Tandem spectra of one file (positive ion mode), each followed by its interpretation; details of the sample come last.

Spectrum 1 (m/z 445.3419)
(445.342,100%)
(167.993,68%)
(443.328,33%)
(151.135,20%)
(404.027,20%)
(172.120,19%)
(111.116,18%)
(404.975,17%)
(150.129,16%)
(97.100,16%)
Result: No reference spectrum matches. Formula: undetermined. By mass alone: 150.129 C10H16N+, 111.116 C8H15+, 97.100 C7H13+. Eluted at 14.4 min.

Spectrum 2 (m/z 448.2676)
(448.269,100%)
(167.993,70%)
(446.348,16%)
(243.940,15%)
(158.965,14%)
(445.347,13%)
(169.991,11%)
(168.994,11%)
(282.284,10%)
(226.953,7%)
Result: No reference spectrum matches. Formula: undetermined. Eluted at 14.4 min.

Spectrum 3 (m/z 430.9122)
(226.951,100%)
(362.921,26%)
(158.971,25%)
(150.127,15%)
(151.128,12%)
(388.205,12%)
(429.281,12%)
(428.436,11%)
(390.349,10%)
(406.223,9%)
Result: Likely inorganic or metal-containing ion. A better scan would help confirm this. (p = 0.62). Eluted at 14.4 min.

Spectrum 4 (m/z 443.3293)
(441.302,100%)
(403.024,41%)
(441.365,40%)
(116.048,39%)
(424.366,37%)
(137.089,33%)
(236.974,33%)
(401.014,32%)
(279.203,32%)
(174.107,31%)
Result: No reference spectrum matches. Formula: undetermined. Eluted at 14.0 min.

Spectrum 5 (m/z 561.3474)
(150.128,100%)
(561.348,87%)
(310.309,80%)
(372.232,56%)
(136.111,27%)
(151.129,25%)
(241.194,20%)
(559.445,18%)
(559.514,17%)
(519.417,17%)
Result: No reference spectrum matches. Formula: undetermined. By mass alone: 150.128 C10H16N+. Eluted at 14.4 min.

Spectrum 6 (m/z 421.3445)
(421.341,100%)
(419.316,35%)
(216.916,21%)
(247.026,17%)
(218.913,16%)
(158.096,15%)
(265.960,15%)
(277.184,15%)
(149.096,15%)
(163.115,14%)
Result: Ion formula probably C30H45O+. A better scan would help confirm this. Some main peaks are unassigned, so the spectrum may be mixed. Eluted at 14.2 min.

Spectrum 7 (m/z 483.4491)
(199.180,100%) <C11H23N2O+>
(483.452,59%) <C29H59N2O3+ precursor>
(156.137,51%) <C9H18NO+>
(217.191,41%) <C11H25N2O2+>
(445.346,25%)
(200.180,19%)
(143.117,12%) <C7H15N2O+>
(443.327,10%)
(157.143,9%)
(481.388,8%)
Result: C29H59N2O3+; most likely C29H58N2O3 as [M+H]+. No structure assigned. A better scan would help confirm this. (p = 0.85). Eluted at 14.4 min.

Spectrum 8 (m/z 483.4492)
(199.179,100%) <C11H23N2O+>
(483.452,74%) <C29H59N2O3+ precursor>
(217.190,68%) <C11H25N2O2+>
(156.138,55%) <C9H18NO+>
(445.345,17%)
(218.204,17%)
(310.310,14%) <C20H40NO+>
(200.183,10%)
(480.454,10%)
(481.348,9%)
Result: C29H59N2O3+; most likely C29H58N2O3 as [M+H]+. No structure assigned. A better scan would help confirm this. (p = 0.82). Eluted at 14.4 min.

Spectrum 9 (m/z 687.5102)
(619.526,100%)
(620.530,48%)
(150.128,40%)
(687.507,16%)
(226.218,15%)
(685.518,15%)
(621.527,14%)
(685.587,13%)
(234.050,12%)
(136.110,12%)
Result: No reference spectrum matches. Formula: undetermined. By mass alone: 150.128 C10H16N+. Eluted at 14.3 min.

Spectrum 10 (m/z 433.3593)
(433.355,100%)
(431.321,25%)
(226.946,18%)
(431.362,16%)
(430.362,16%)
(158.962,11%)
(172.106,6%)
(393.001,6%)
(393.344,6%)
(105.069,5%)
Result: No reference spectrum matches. Formula: undetermined. Eluted at 14.0 min.

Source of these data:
Source: Actinomyces meyeri
Mass spectrometer: maXis
Material: biofilm extract
Project: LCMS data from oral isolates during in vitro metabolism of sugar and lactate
Tags: oral bacteria
